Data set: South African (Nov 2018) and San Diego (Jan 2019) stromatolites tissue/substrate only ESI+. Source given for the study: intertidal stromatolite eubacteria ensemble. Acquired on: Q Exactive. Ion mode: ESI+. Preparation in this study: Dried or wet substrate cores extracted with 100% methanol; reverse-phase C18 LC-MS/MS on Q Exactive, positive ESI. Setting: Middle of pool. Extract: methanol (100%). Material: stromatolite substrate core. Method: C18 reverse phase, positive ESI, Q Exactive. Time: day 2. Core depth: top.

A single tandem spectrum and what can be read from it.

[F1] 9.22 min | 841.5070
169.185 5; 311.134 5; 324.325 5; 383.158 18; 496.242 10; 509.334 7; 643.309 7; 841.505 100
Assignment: Likely formula C47H70N4O8 ([M+Na]+, ion C47H70N4NaO8+). This ion alone may not settle the call.
Annotated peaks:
- m/z 311.134 C13H19N4O5+
- m/z 324.325 C21H42NO+
- m/z 383.158 C19H24N2NaO5+
- m/z 496.242 C25H35N3NaO6+
- m/z 643.309 C34H44N4NaO7+
- m/z 841.505 C47H70N4NaO8+ precursor
